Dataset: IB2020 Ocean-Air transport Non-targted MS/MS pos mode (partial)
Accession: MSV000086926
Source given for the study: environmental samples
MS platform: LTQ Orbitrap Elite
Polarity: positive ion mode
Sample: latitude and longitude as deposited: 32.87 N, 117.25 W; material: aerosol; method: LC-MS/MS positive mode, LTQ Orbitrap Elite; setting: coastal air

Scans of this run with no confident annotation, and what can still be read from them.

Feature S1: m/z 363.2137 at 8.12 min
107.0855,1% "C8H11+"
109.1015,1% "C8H13+"
123.0804,1% "C8H11O+"
133.1011,1% "C10H13+"
135.1171,1% "C10H15+"
147.1170,1% "C11H15+"
149.0961,1% "C10H13O+"
159.1171,1% "C12H15+"
177.0907,1% "C11H13O2+"
207.1007,1% "C12H15O3+"
219.1375,1% "C14H19O2+"
221.1160,1% "C13H17O3+"
229.1229,1%
261.1837,1% "C17H25O2+"
275.1976,15% "C16H28NaO2+ (C3H4O3 lost)"
289.1792,1% "C18H25O3+ (CH7NaO2 lost)"
301.2133,5% "C18H30NaO2+ (CH2O3 lost)"
303.1579,1%
303.1925,1% "C17H28NaO3+ (C2H4O2 lost)"
305.2089,2% "C17H30NaO3+ (C2H2O2 lost)"
317.2070,1% "C18H30NaO3+ (CH2O2 lost)"
319.1877,1% "C17H28NaO4+ (C2H4O lost)"
319.2240,1% "C18H32NaO3+ (CO2 lost)"
327.1943,1%
327.2315,1%
345.2038,9% "C19H30NaO4+ (H2O lost)"
345.2416,2%
363.2143,100% "C19H32NaO5+ (precursor)"
ID: C19H32NaO5+; most likely C19H32O5 as [M+Na]+. No structure assigned. (p = 0.76)

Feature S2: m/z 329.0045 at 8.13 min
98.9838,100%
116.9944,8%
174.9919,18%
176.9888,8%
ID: Best ion formula, uncertain: C9H19Cl3O4P+. The selected precursor is its M+2 isotope peak. (p = 0.66)

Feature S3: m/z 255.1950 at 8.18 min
81.0697,5% "C6H9+"
83.0854,3%
93.0694,4% "C7H9+"
95.0852,11% "C7H11+"
105.0701,4%
107.0850,5% "C8H11+"
109.1010,8% "C8H13+"
119.0854,4%
121.1009,13% "C9H13+"
123.1168,4% "C9H15+"
135.1166,24% "C10H15+"
145.1010,10%
159.1171,4%
161.1323,9% "C12H17+ (C3H10O3 lost)"
163.1116,45%
181.1219,17% "C11H17O2+ (C4H10O lost)"
191.1429,6% "C13H19O+ (C2H8O2 lost)"
191.1792,14% "C14H23+ (CH2O2 + H2O lost)"
201.1635,16% "C15H21+ (3 H2O lost)"
209.1159,4%
209.1531,4%
209.1905,5% "C14H25O+ (CH2O2 lost)"
219.1742,14% "C15H23O+ (2 H2O lost)"
227.1273,100%
237.1312,5%
237.1515,3%
237.1845,61% "C15H25O2+ (H2O lost)"
255.1945,6% "C15H27O3+ (precursor)"
ID: The ion is C15H27O3+. (p = 1.00)

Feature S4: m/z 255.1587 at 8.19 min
81.0701,8% "C6H9+"
95.0852,13% "C7H11+"
107.0858,6% "C8H11+"
109.1014,8% "C8H13+"
121.1006,15% "C9H13+"
135.1167,25% "C10H15+"
145.1012,11% "C11H13+"
153.1278,7% "C10H17O+"
161.1325,10% "C12H17+ (C2H6O4 lost)"
163.1114,42% "C11H15O+ (C3H8O3 lost)"
173.1327,6% "C13H17+ (CH6O4 lost)"
181.1219,17% "C11H17O2+ (C3H6O2 lost)"
185.0959,9% "C13H13O+ (CH10O3 lost)"
191.1433,8% "C13H19O+ (CH2O2 + H2O lost)"
191.1786,12%
199.1120,6%
201.1634,12%
209.1343,9%
209.1512,10%
209.1906,7%
213.0912,7%
213.1275,11%
219.1747,16%
227.0718,10%
227.1268,100% "C12H19O4+ (C2H4 lost)"
237.0913,9%
237.1275,15%
237.1843,50%
ID: C14H23O4+; most likely C14H22O4 as [M+H]+. No structure assigned. (p = 0.88)

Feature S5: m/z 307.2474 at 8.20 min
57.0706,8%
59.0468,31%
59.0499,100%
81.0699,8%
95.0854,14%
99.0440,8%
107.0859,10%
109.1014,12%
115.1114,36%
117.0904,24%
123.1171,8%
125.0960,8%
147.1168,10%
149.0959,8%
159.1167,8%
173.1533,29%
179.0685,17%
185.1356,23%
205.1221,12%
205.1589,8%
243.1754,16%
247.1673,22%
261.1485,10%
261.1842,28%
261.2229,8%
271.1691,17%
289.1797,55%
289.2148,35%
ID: Best ion formula, uncertain: C16H35O5+. A better scan would help confirm this.

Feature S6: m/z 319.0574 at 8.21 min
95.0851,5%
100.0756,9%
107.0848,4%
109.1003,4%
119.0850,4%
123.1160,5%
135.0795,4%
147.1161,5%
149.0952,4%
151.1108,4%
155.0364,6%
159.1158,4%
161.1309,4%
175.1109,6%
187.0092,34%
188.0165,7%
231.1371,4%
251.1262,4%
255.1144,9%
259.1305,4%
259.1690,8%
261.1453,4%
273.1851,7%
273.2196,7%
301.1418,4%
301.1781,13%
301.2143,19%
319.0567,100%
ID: Best ion formula, uncertain: C10H20N2NaO2S3+. A better scan would help confirm this.

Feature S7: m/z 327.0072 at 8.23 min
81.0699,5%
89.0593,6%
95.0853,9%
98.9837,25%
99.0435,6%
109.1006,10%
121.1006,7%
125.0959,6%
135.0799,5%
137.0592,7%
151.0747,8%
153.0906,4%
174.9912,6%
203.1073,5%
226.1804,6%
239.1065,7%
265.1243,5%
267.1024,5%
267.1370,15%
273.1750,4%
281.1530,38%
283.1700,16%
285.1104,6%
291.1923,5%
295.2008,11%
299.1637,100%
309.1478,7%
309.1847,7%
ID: The ion is C9H19Cl3O4P+. A better scan would help confirm this.

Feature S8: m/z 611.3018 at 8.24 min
123.0409,2%
177.0884,1%
189.1109,2%
193.0835,2%
195.0984,2%
197.0783,8% "C8H14NaO4+"
209.0777,2%
211.0938,22% "C9H16NaO4+"
213.1115,4% "C11H17O4+"
227.1272,9% "C12H19O4+"
237.1086,2%
249.1092,3% "C12H18NaO4+"
251.1241,2%
323.1456,1%
401.2173,3%
423.1982,66% "C20H32NaO8+"
437.2135,32% "C21H34NaO8+"
611.3018,100% "C29H48NaO12+ (precursor)"
ID: Best ion formula, uncertain: C29H48NaO12+.

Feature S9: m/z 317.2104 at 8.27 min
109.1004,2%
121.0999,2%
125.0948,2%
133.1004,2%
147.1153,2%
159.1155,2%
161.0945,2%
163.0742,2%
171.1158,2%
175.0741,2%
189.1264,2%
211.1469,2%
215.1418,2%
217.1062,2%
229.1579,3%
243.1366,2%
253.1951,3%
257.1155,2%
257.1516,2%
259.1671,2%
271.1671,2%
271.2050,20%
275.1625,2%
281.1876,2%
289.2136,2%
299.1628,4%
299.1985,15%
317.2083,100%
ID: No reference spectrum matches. Formula: undetermined. Neutral losses: CH2O2 to 271.2050, CH2O2 + H2O to 253.1951.

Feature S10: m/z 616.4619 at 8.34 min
57.0340,4% "C3H5O+"
59.0467,12%
59.0496,59% "C3H7O+"
87.0438,2%
97.0647,3%
99.0800,6% "C6H11O+"
101.0958,5% "C6H13O+"
115.0747,12% "C6H11O2+"
117.0906,100% "C6H13O2+"
135.1010,4%
175.1323,29% "C9H19O3+"
233.1739,10% "C12H25O4+"
ID: [M+NH4]+ of C30H62O11; best candidate, uncertain: PPG (10), CC(O)COC(C)COC(C)COC(C)COC(C)COC(C)COC(C)COC(C)COC(C)COC(C)CO. Class: Organooxygen compounds. (p = 0.65).
Candidates for C30H62O11 [M+NH4]+, with the chance of each: PPG (10), CC(O)COC(C)COC(C)COC(C)COC(C)COC(C)COC(C)COC(C)COC(C)COC(C)CO: 0.65; CC(O)COC(C)COC(C)COC(C)COC(C)COCC(C)OCC(C)OCC(C)OCC(C)OCC(C)O: 0.07; not listed: 0.28

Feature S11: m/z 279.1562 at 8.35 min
81.0695,12% "C6H9+"
95.0852,16% "C7H11+"
107.0853,7% "C8H11+"
109.1009,16% "C8H13+"
121.1009,9% "C9H13+"
123.1168,10% "C9H15+"
133.1013,5% "C10H13+"
135.1165,9% "C10H15+"
137.0959,5% "C9H13O+"
137.1325,7% "C10H17+"
139.1113,5% "C9H15O+"
147.1165,6% "C11H15+"
149.1321,6% "C11H17+"
159.1166,5% "C12H15+"
161.1317,10% "C12H17+"
163.1109,7% "C11H15O+"
165.1272,5% "C11H17O+"
175.1471,5% "C13H19+"
205.1206,5%
219.1746,5%
233.1162,9%
233.1531,5%
233.1893,7%
243.2111,12%
261.1480,5%
261.1846,23%
261.2206,18%
279.1574,100% "C14H24NaO4+ (precursor)"
ID: Best ion formula, uncertain: C14H24NaO4+. Another ion of the same compound would help confirm this. (p = 0.61)

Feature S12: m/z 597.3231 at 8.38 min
107.0483,2%
121.0279,3% "C7H5O2+"
123.0410,4% "C5H8NaO2+"
125.0949,2%
137.0570,3% "C6H10NaO2+"
181.0825,2%
183.0987,8% "C8H16NaO3+"
189.1118,4% "C9H17O4+"
193.0828,3% "C9H14NaO3+"
195.0988,2%
211.0936,17% "C9H16NaO4+"
227.1271,8% "C12H19O4+"
249.1082,3%
251.0883,2%
295.1498,2%
307.1479,2%
365.1891,2%
387.2347,5% "C18H36NaO7+"
409.2182,65% "C20H34NaO7+"
437.2126,19% "C21H34NaO8+"
513.2393,1%
597.3229,100% "C29H50NaO11+ (precursor)"
ID: Best ion formula, uncertain: C29H50NaO11+.

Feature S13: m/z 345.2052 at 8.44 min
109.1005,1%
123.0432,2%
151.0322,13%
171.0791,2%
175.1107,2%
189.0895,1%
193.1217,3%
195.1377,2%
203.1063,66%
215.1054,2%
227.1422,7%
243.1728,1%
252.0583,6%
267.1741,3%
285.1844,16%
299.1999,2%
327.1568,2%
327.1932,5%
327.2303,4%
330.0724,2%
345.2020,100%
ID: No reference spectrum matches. Candidate ion formulas, none certain: C21H29O4+, score 0.95. Top candidate: [M+H]+ of C21H28O4. If C21H29O4+: assigned ions: 285.1844 C19H25O2+, 227.1422 C16H19O+, 203.1063 C13H15O2+, 193.1217 C12H17O2+. Neutral losses: C2H4O2 to 285.1844.

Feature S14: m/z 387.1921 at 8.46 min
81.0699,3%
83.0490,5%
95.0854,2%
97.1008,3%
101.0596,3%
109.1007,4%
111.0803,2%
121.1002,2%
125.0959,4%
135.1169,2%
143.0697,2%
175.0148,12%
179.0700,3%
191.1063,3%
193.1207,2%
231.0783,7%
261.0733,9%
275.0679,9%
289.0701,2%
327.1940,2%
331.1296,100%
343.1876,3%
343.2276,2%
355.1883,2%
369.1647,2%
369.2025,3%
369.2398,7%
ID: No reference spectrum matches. Candidate ion formulas, none certain: C19H32O6P+, score 0.25. Neutral losses: C4H8 to 331.1296.

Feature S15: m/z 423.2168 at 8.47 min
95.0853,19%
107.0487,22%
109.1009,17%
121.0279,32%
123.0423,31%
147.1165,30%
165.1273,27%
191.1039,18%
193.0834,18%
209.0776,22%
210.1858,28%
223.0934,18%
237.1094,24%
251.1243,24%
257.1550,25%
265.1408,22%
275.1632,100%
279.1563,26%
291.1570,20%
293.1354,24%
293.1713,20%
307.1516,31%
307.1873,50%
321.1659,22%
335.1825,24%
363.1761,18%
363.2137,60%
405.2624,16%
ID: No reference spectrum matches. Formula: undetermined. Low-mass fragments fit 165.1273 C11H17O+, 147.1165 C11H15+, 109.1009 C8H13+, 107.0487 C7H7O+, 95.0853 C7H11+.

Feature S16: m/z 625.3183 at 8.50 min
54.9678,4%
93.9772,4%
107.0492,5% "C7H7O+"
109.1012,7% "C8H13+"
123.0422,10% "C5H8NaO2+"
149.0589,4% "C9H9O2+"
169.0129,5% "C7H5O5+"
175.0316,5%
193.0836,11% "C9H14NaO3+"
211.0943,28% "C9H16NaO4+"
227.1266,5% "C12H19O4+"
237.0759,6% "C12H13O5+"
239.0885,5% "C10H16NaO5+"
251.1243,5% "C12H20NaO4+"
261.1471,5% "C16H21O3+"
265.1043,7% "C12H18NaO5+"
275.2917,5%
279.1198,9% "C13H20NaO5+"
281.1001,8%
298.7202,5%
305.1373,8% "C17H21O5+"
355.1808,4%
437.2126,65% "C21H34NaO8+"
451.2303,9%
456.4864,5%
526.0400,5%
625.3159,100% "C30H50NaO12+ (precursor)"
ID: Best ion formula, uncertain: C30H50NaO12+.

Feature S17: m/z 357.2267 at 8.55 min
55.0547,4% "C4H7+"
67.0542,4% "C5H7+"
81.0694,5% "C6H9+"
83.0852,14% "C6H11+"
85.0645,5% "C5H9O+"
85.1008,52% "C6H13+"
93.0696,5% "C7H9+"
95.0850,15% "C7H11+"
97.1007,48% "C7H13+"
107.0852,15% "C8H11+"
109.1010,9% "C8H13+"
111.0797,8% "C7H11O+"
113.0957,67% "C7H13O+"
121.1005,5% "C9H13+"
125.0957,100% "C8H13O+"
135.0794,10% "C9H11O+"
139.0745,5% "C8H11O2+"
143.1063,12% "C8H15O2+"
145.1002,5% "C11H13+"
153.0901,14% "C9H13O2+"
171.1015,21% "C9H15O3+"
175.0956,8% "C8H15O4+"
189.1116,94% "C9H17O4+"
227.1270,21% "C12H19O4+"
297.1441,5%
339.1572,6%
339.1921,17%
339.2303,12%
ID: Best ion formula, uncertain: C19H33O6+. The call may need more than this one scan. (p = 0.60)

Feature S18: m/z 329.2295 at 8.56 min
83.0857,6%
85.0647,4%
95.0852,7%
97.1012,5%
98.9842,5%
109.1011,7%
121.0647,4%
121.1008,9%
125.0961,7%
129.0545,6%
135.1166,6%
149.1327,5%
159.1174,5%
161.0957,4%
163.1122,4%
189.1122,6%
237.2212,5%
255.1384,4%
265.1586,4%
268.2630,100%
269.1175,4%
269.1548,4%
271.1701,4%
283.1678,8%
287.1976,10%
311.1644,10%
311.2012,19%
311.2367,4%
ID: The ion is C16H34NaO5+. Another ion of the same compound would help confirm this.

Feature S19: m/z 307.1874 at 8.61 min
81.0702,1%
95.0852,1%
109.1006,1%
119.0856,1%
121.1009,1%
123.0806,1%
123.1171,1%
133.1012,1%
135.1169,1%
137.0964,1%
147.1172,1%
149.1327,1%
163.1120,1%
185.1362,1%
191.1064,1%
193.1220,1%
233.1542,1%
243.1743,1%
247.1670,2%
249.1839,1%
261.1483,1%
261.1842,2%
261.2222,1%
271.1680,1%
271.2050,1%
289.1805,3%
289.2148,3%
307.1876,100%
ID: Best ion formula, uncertain: C16H28NaO4+. The call may need more than this one scan.
